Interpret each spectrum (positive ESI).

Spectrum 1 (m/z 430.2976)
| 412.284 | 100 | C26H38NO3+ loss of H2O
| 430.292 | 50 | C26H40NO4+ (precursor)
| 337.249 | 45 | C24H33O+ loss of C2H7NO3
| 413.284 | 22 |
| 355.260 | 19 | C24H35O2+ loss of C2H5NO2
| 319.237 | 10 | C24H31+ loss of C2H9NO4
| 105.068 | 10 | C8H9+
| 338.258 | 9 |
| 414.291 | 6 |
| 356.267 | 6 |
| 119.084 | 4 | C9H11+
| 121.098 | 4 |
| 131.088 | 4 |
| 147.118 | 3 |
| 91.053 | 3 |
| 107.085 | 3 |
| 93.064 | 2 |
| 357.267 | 2 |
| 375.296 | 2 |
| 133.098 | 2 |
| 281.190 | 2 |
| 309.233 | 2 |
| 320.251 | 2 |
| 95.078 | 2 |
| 111.074 | 2 |
| 144.088 | 2 |
| 295.215 | 1 |
| 117.063 | 1 |
Annotation?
Tentatively glycocholic acid, CC(CCC(=O)NCC(=O)O)C1CCC2C3C(O)CC4CC(O)CCC4(C)C3CC(O)C12C or a related isomer (C26H43NO6, [M+H-2H2O]+). Likely class: Steroids and steroid derivatives. Eluted at 983 s.
Chance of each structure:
  glycocholic acid, CC(CCC(=O)NCC(=O)O)C1CCC2C3C(O)CC4CC(O)CCC4(C)C3CC(O)C12C as [M+H-2H2O]+ (0.18)
  CC(CCC(=O)NCC(=O)O)C1CCC2C3C(O)C=C4CC(O)CCC4(C)C3CCC12C as [M+H-H2O]+ (0.07)
  glycohyocholic acid, CC(CCC(=O)NCC(=O)O)C1CCC2C3C(O)C(O)C4CC(O)CCC4(C)C3CCC12C as [M+H-2H2O]+ (0.06)
  CC(CCC(=O)NCC(=O)O)C1CCC2C3CCC4CC(=O)CCC4(C)C3CC(O)C12C as [M+H-H2O]+ (in silico) (0.03)
  none of these (0.66)

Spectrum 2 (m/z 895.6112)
| 449.310 | 100 |
| 431.296 | 79 |
| 413.286 | 65 |
| 430.293 | 65 | C26H40NO4+
| 448.306 | 62 |
| 450.311 | 51 | C33H40N+
| 412.282 | 48 | C26H38NO3+
| 432.301 | 33 |
| 414.293 | 27 |
| 338.257 | 26 |
| 337.256 | 21 | C17H37O6+
| 339.261 | 9 |
| 433.306 | 8 |
| 319.243 | 8 | C24H31+
| 356.267 | 7 |
| 465.329 | 7 |
| 320.249 | 6 |
| 415.316 | 6 |
| 451.313 | 6 |
| 357.265 | 4 |
| 285.214 | 4 | C15H29N2O3+
| 280.206 | 4 | C20H26N+
| 321.239 | 4 |
| 355.274 | 3 |
| 309.244 | 3 |
| 107.084 | 3 |
| 105.066 | 3 |
| 452.282 | 3 |
What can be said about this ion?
Tentative composition C52H83N2O10+. Eluted at 1030 s.

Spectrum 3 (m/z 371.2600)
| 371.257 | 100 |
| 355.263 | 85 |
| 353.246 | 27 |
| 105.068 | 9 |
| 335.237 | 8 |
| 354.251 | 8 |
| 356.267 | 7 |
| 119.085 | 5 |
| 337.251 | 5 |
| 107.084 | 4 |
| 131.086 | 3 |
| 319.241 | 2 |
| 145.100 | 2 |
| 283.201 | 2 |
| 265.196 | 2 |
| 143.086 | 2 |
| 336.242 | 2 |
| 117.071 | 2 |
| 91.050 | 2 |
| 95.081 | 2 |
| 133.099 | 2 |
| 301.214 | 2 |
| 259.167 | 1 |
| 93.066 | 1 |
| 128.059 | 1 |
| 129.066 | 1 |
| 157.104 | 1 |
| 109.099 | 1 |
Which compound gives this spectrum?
The ion is C24H35O3+. May be an in-source fragment. Eluted at 987 s.

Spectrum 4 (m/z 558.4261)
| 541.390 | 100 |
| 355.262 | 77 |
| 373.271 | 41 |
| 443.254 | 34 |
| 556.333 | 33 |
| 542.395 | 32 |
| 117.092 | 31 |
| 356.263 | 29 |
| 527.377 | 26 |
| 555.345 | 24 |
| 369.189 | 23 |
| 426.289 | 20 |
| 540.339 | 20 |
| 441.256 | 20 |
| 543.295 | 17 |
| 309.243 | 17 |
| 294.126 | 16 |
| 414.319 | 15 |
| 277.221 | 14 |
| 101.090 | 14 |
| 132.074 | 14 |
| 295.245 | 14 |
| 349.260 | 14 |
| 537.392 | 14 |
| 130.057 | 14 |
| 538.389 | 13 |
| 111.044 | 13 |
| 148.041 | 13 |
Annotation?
Mass differences fit NH3 to 541.390, CH5N to 527.377. Eluted at 1056 s.

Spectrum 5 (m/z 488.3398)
| 470.326 | 100 | C29H44NO4+ loss of H2O
| 100.072 | 65 |
| 488.337 | 36 | C29H46NO5+ (precursor)
| 471.327 | 26 |
| 353.246 | 18 | C24H33O2+ loss of C5H13NO3
| 452.311 | 18 | C29H42NO3+ loss of 2 H2O
| 371.260 | 17 |
| 335.236 | 11 |
| 101.069 | 9 |
| 472.333 | 6 |
| 118.086 | 5 | C5H12NO2+
| 453.320 | 5 |
| 354.259 | 5 | C20H36NO4+ loss of C9H10O
| 372.261 | 5 |
| 107.079 | 4 |
| 334.232 | 3 |
| 454.325 | 3 |
| 119.084 | 3 |
| 336.245 | 3 |
| 123.083 | 2 |
| 295.202 | 2 |
| 374.260 | 2 |
| 105.073 | 2 |
| 117.068 | 2 |
| 121.066 | 2 |
| 471.173 | 2 |
| 293.209 | 1 |
| 317.225 | 1 |
Annotation?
Tentative composition C29H46NO5+. Eluted at 943 s.

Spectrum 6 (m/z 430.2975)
| 412.284 | 100 | C26H38NO3+ loss of H2O
| 337.252 | 50 | C24H33O+ loss of C2H7NO3
| 355.259 | 25 | C24H35O2+ loss of C2H5NO2
| 413.289 | 20 |
| 319.243 | 17 | C24H31+ loss of C2H9NO4
| 105.069 | 13 | C8H9+
| 360.249 | 10 | C22H34NO3+ loss of C4H6O
| 338.253 | 10 |
| 109.102 | 8 | C8H13+
| 295.241 | 6 | C22H31+ loss of C4H9NO4
| 356.263 | 6 |
| 279.217 | 4 |
| 414.292 | 4 |
| 287.203 | 4 |
| 119.083 | 4 | C9H11+
| 285.209 | 4 |
| 320.258 | 4 |
| 411.157 | 3 |
| 107.092 | 3 |
| 327.265 | 3 |
| 394.261 | 3 |
| 93.063 | 3 |
| 95.083 | 3 |
| 129.075 | 3 |
| 271.154 | 3 |
| 133.106 | 3 |
| 280.205 | 2 |
| 357.263 | 2 |
What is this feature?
Tentatively glycocholic acid, CC(CCC(=O)NCC(=O)O)C1CCC2C3C(O)CC4CC(O)CCC4(C)C3CC(O)C12C or a related isomer (C26H43NO6, [M+H-2H2O]+). Likely class: Steroids and steroid derivatives. Eluted at 1030 s.
Chance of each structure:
  glycocholic acid, CC(CCC(=O)NCC(=O)O)C1CCC2C3C(O)CC4CC(O)CCC4(C)C3CC(O)C12C as [M+H-2H2O]+ (0.17)
  CC(CCC(=O)NCC(=O)O)C1CCC2C3C(O)C=C4CC(O)CCC4(C)C3CCC12C as [M+H-H2O]+ (0.07)
  glycohyocholic acid, CC(CCC(=O)NCC(=O)O)C1CCC2C3C(O)C(O)C4CC(O)CCC4(C)C3CCC12C as [M+H-2H2O]+ (0.06)
  CC(CCC(=O)NCC(=O)O)C1CCC2C3CCC4CC(=O)CCC4(C)C3CC(O)C12C as [M+H-H2O]+ (in silico) (0.03)
  none of these (0.67)

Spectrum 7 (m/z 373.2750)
| 355.261 | 100 | C24H35O2+ loss of H2O
| 373.273 | 64 | C24H37O3+ (precursor)
| 356.265 | 24 |
| 105.069 | 21 | C8H9+
| 337.248 | 13 | C24H33O+ loss of 2 H2O
| 357.262 | 9 |
| 107.090 | 9 |
| 119.087 | 8 |
| 261.180 | 6 |
| 145.097 | 6 |
| 91.049 | 6 |
| 321.218 | 5 | C23H29O+ loss of CH8O2
| 339.250 | 5 |
| 309.158 | 4 |
| 97.060 | 4 |
| 353.239 | 4 |
| 358.243 | 4 |
| 319.232 | 4 |
| 338.260 | 4 |
| 326.105 | 3 |
| 117.070 | 3 |
| 143.084 | 3 |
| 295.227 | 3 |
| 277.202 | 3 |
| 134.094 | 2 |
| 285.198 | 2 |
| 301.209 | 2 |
| 273.191 | 2 |
What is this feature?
C24H37O3+; most likely C24H36O3 as [M+H]+. No structure assigned. Eluted at 980 s.

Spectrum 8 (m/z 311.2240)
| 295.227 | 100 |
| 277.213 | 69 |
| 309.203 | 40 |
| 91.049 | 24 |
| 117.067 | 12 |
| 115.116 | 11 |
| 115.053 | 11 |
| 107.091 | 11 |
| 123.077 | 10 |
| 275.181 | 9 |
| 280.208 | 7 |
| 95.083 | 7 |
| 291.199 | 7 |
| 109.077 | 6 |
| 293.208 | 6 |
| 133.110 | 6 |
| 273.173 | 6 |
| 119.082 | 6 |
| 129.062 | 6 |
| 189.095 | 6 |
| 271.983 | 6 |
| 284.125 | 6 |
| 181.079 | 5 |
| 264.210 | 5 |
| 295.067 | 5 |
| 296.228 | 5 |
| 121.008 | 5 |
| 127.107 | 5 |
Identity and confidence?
Fragments with one fitting formula: 109.077 C6H9N2+. Tentative formulas, best first: C18H31O4+ (41% of fragment height). Eluted at 968 s.

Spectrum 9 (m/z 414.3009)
| 414.301 | 100 | C26H40NO3+ (precursor)
| 339.267 | 49 | C24H35O+ loss of C2H5NO2
| 321.254 | 25 | C24H33+ loss of C2H7NO3
| 318.210 | 15 |
| 340.275 | 14 |
| 304.192 | 12 | C18H26NO3+ loss of C8H14
| 105.069 | 10 | C8H9+
| 91.053 | 10 | C7H7+
| 354.199 | 9 |
| 353.171 | 9 |
| 386.210 | 8 |
| 397.215 | 8 |
| 135.114 | 8 |
| 93.062 | 7 |
| 351.193 | 6 |
| 384.209 | 6 |
| 264.148 | 6 |
| 337.152 | 6 |
| 95.092 | 5 |
| 121.088 | 5 |
| 132.088 | 5 |
| 257.108 | 4 |
| 313.223 | 4 |
| 133.102 | 4 | C10H13+
| 110.055 | 4 |
| 322.242 | 4 |
| 333.220 | 4 | C24H29O+ loss of C2H11NO2
| 131.083 | 4 |
Annotation?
Tentative composition C26H40NO3+. May be an in-source fragment. Eluted at 1010 s.

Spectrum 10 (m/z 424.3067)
| 353.246 | 100 | C24H33O2+ loss of H9NO3
| 371.257 | 47 | C24H35O3+ loss of 2 H2O + NH3
| 335.235 | 35 | C24H31O+ loss of H11NO4
| 389.267 | 27 | C24H37O4+ loss of H2O + NH3
| 354.251 | 23 |
| 271.169 | 11 |
| 372.260 | 11 |
| 317.225 | 8 |
| 390.268 | 7 |
| 336.239 | 7 |
| 105.067 | 4 |
| 355.255 | 4 |
| 297.185 | 3 |
| 143.085 | 3 |
| 145.098 | 2 |
| 311.201 | 2 |
| 133.099 | 2 |
| 95.081 | 2 |
| 318.226 | 2 |
| 107.083 | 2 |
| 109.091 | 2 |
| 272.169 | 2 |
| 119.082 | 2 |
| 285.183 | 2 |
| 373.259 | 2 |
| 157.103 | 2 |
| 121.089 | 1 |
| 91.049 | 1 |
Best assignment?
Tentatively 7-Ketodeoxycholic acid, CC(CCC(=O)O)C1CCC2C3C(=O)CC4CC(O)CCC4(C)C3CC(O)C12C (C24H38O5, [M+NH4]+). Likely class: Steroids and steroid derivatives. Eluted at 899 s.
Chance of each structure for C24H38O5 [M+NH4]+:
  7-Ketodeoxycholic acid, CC(CCC(=O)O)C1CCC2C3C(=O)CC4CC(O)CCC4(C)C3CC(O)C12C (0.64)
  none of these (0.36)

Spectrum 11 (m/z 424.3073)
| 371.259 | 100 | C24H35O3+ loss of 2 H2O + NH3
| 355.263 | 52 |
| 353.247 | 25 | C24H33O2+ loss of H9NO3
| 373.272 | 24 |
| 372.261 | 23 |
| 356.264 | 7 |
| 424.304 | 7 | C24H42NO5+ (precursor)
| 105.068 | 7 | C8H9+
| 335.235 | 6 | C24H31O+ loss of H11NO4
| 119.084 | 5 | C9H11+
| 354.249 | 5 |
| 107.085 | 4 |
| 337.250 | 3 |
| 389.269 | 3 |
| 374.275 | 3 |
| 145.100 | 2 |
| 133.100 | 2 |
| 131.084 | 2 |
| 265.196 | 2 |
| 91.049 | 2 |
| 159.114 | 2 |
| 121.095 | 1 |
| 336.242 | 1 |
| 117.068 | 1 |
| 95.081 | 1 |
| 93.068 | 1 |
| 319.233 | 1 |
| 283.201 | 1 |
What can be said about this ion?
Tentatively 3-alpha-7-beta-12-keto, CC(CCC(=O)O)C1CCC2C3C(O)CC4CC(O)CCC4(C)C3CC(=O)C12C or a related isomer (C24H38O5, [M+NH4]+). Likely class: Steroids and steroid derivatives. Eluted at 989 s.
Chance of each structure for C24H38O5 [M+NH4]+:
  3-alpha-7-beta-12-keto, CC(CCC(=O)O)C1CCC2C3C(O)CC4CC(O)CCC4(C)C3CC(=O)C12C (0.40)
  6alpha,7alpha-Dihydroxy-3-oxo-5beta-cholan-24-oic Acid, CC(CCC(=O)O)C1CCC2C3C(O)C(O)C4CC(=O)CCC4(C)C3CCC12C (0.11)
  6beta,12alpha-Dihydroxy-3-oxo-5beta-cholan-24-oic Acid, CC(CCC(=O)O)C1CCC2C3CC(O)C4CC(=O)CCC4(C)C3CC(O)C12C (0.05)
  CC(CCC(=O)O)C1CCC2C3CCC4CC(O)CC(=O)C4(C)C3CC(O)C12C (0.04)
  CC(CCC(=O)O)C1CCC2C3OC(=O)CC4CC(O)CCC4(C)C3CCC12C (0.03)
  none of these (0.37)

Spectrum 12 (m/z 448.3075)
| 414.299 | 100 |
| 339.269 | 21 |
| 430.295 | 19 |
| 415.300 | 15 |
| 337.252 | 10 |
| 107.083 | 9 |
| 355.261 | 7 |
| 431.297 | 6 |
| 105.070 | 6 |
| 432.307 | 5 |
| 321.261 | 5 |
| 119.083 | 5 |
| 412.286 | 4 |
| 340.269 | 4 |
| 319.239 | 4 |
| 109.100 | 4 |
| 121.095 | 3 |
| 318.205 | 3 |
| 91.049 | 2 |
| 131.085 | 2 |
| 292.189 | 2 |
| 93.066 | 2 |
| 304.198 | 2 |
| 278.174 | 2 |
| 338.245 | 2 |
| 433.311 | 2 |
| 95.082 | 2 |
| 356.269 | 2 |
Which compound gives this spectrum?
The ion is C26H42NO5+. Eluted at 926 s.

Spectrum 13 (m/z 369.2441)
| 369.241 | 100 | C24H33O3+ (precursor)
| 121.064 | 72 | C8H9O+
| 351.228 | 64 | C24H31O2+ loss of H2O
| 333.220 | 48 | C24H29O+ loss of 2 H2O
| 119.085 | 22 | C9H11+
| 268.137 | 20 |
| 147.081 | 19 | C10H11O+
| 91.047 | 15 |
| 107.084 | 13 | C8H11+
| 105.073 | 13 |
| 173.101 | 13 |
| 95.082 | 9 |
| 93.070 | 9 | C7H9+
| 334.225 | 9 |
| 352.236 | 8 |
| 103.052 | 8 | C8H7+
| 158.082 | 7 |
| 275.192 | 7 |
| 367.190 | 7 |
| 117.078 | 6 |
| 122.070 | 6 |
| 145.070 | 6 |
| 269.143 | 5 |
| 106.069 | 5 |
| 335.233 | 5 |
| 323.232 | 5 | C23H31O+ loss of CH2O2
| 92.058 | 5 |
| 309.212 | 5 |
What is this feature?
Tentative composition C24H33O3+. Eluted at 1016 s.

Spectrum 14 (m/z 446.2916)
| 446.289 | 100 | C26H40NO5+ (precursor)
| 371.259 | 77 | C24H35O3+ loss of C2H5NO2
| 325.250 | 55 | C23H33O+ loss of C3H7NO4
| 353.247 | 29 | C24H33O2+ loss of C2H7NO3
| 428.280 | 19 | C26H38NO4+ loss of H2O
| 372.265 | 18 |
| 335.236 | 15 | C24H31O+ loss of C2H9NO4
| 105.067 | 11 |
| 354.253 | 9 |
| 326.257 | 9 |
| 119.089 | 7 |
| 427.307 | 6 |
| 429.287 | 5 |
| 426.307 | 5 |
| 107.084 | 5 | C8H11+
| 133.100 | 5 | C10H13+
| 147.119 | 4 |
| 444.308 | 4 |
| 373.258 | 4 |
| 121.096 | 3 |
| 307.241 | 3 | C23H31+ loss of C3H9NO5
| 95.087 | 3 |
| 287.191 | 3 |
| 336.238 | 3 |
| 277.196 | 3 |
| 109.096 | 2 |
| 145.101 | 2 |
| 317.217 | 2 |
What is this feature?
C26H40NO5+; most likely C26H39NO5 as [M+H]+. No structure assigned. Likely class: Steroids and steroid derivatives. Eluted at 961 s.

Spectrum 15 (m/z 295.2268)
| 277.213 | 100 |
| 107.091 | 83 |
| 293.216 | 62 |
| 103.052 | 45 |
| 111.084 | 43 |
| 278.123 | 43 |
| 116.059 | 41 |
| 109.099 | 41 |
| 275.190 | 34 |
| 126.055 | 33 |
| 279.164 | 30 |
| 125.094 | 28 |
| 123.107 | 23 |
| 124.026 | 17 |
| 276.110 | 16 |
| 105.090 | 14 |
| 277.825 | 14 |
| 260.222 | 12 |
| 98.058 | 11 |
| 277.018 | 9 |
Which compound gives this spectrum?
Mass differences fit H2O to 277.213. Fragments with one fitting formula: 105.090 C5H13O2+. Eluted at 974 s.

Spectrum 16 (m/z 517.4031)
| 499.389 | 100 | C31H51N2O3+ loss of H2O
| 517.400 | 52 | C31H53N2O4+ (precursor)
| 500.391 | 33 |
| 481.378 | 16 | C31H49N2O2+ loss of 2 H2O
| 501.398 | 12 |
| 128.106 | 9 | C7H14NO+
| 483.396 | 8 |
| 145.131 | 6 |
| 482.380 | 5 |
| 467.327 | 3 |
| 105.069 | 2 |
| 337.252 | 2 |
| 502.404 | 2 |
| 119.084 | 2 |
| 107.085 | 2 |
| 484.403 | 2 |
| 133.101 | 1 |
| 485.338 | 1 |
| 121.097 | 1 |
| 109.093 | 1 |
Best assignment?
Tentative composition C31H53N2O4+. Eluted at 1072 s.
Chance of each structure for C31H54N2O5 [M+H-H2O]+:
  N-acetyl-cadaverine-CA, CC(=O)NCCCCCNC(=O)CCC(C)C1CCC2C3C(O)CC4CC(O)CCC4(C)C3CC(O)C12C (in silico) (0.10)
  none of these (0.90)

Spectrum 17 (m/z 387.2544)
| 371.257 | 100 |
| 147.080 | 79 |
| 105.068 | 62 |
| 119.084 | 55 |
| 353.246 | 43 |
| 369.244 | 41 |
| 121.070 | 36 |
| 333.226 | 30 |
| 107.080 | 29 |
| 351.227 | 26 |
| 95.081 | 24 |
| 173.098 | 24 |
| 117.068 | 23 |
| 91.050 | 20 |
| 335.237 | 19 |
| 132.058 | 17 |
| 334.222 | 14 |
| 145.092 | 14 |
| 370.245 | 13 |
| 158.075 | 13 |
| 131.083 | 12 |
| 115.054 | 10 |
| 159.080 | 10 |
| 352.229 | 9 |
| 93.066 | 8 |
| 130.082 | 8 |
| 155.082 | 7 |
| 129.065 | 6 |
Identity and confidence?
Tentative composition C24H35O4+. Eluted at 1002 s.

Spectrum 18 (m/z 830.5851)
| 424.306 | 100 | C24H42NO5+
| 425.308 | 66 | C21H45O8+
| 353.247 | 59 | C24H33O2+
| 354.250 | 36 | C16H36NO7+
| 389.268 | 32 | C24H37O4+
| 371.258 | 25 | C24H35O3+
| 390.270 | 22 |
| 335.236 | 21 | C24H31O+
| 814.550 | 18 | C47H76NO10+ loss of CH4
| 372.259 | 17 |
| 336.239 | 14 | C16H34NO6+
| 426.308 | 13 | C20H44NO8+
| 271.169 | 10 | C18H23O2+
| 813.547 | 9 | C48H77O10+ loss of NH3
| 815.558 | 8 |
| 407.277 | 7 | C24H39O5+
| 317.227 | 6 |
| 355.255 | 5 |
| 297.183 | 4 | C20H25O2+
| 391.274 | 4 |
| 272.175 | 4 |
| 408.283 | 4 |
| 318.229 | 3 |
| 337.242 | 3 |
| 373.260 | 3 |
| 285.182 | 2 |
| 796.544 | 2 |
| 311.199 | 2 |
Identity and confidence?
Tentative composition C48H80NO10+. This ion alone may not settle the call. Eluted at 902 s.

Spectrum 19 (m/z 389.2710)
| 389.267 | 100 | C24H37O4+ (precursor)
| 371.257 | 85 | C24H35O3+ loss of H2O
| 353.247 | 52 | C24H33O2+ loss of 2 H2O
| 109.065 | 36 | C7H9O+
| 97.061 | 26 |
| 372.262 | 26 |
| 335.237 | 25 | C24H31O+ loss of 3 H2O
| 105.069 | 14 | C8H9+
| 354.256 | 13 |
| 336.239 | 8 |
| 119.083 | 8 | C9H11+
| 123.078 | 8 | C8H11O+
| 107.083 | 7 |
| 325.252 | 7 | C23H33O+ loss of CH2O2 + H2O
| 121.071 | 5 |
| 275.198 | 4 | C18H27O2+ loss of C6H10O2
| 337.249 | 4 |
| 317.223 | 4 | C24H29+ loss of H8O4
| 355.259 | 3 |
| 133.098 | 3 |
| 91.050 | 3 |
| 373.192 | 3 |
| 289.213 | 3 |
| 131.085 | 3 |
| 95.079 | 3 |
| 326.254 | 3 |
| 93.066 | 3 |
| 295.204 | 2 |
What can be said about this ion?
Tentatively 12beta-Hydroxy-3-oxochol-4-en-24-oic Acid, CC(CCC(=O)O)C1CCC2C3CCC4=CC(=O)CCC4(C)C3CC(O)C12C or a related isomer (C24H36O4, [M+H]+). Likely class: Steroids and steroid derivatives. Eluted at 1066 s.
Chance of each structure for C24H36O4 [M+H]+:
  12beta-Hydroxy-3-oxochol-4-en-24-oic Acid, CC(CCC(=O)O)C1CCC2C3CCC4=CC(=O)CCC4(C)C3CC(O)C12C (0.34)
  6beta-Hydroxy-3-oxochol-4-en-24-oic Acid, CC(CCC(=O)O)C1CCC2C3CC(O)C4=CC(=O)CCC4(C)C3CCC12C (0.05)
  none of these (0.61)

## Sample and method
Source: Streptomyces
Instrument: micrOTOF-Q II
Preparation in this study: Cultivation in A1 liquid medium, ethyl acetate extraction, LC-MS on micrOTOF-Q II.
Method: micrOTOF-Q II
Material: bacterial culture extract
Strain: BRB-033
Medium: A1 liquid medium
Extract: ethyl acetate
Study: Marine Bacteria from Sao / Brazil
Tags: Marine, Bacteria
Accession: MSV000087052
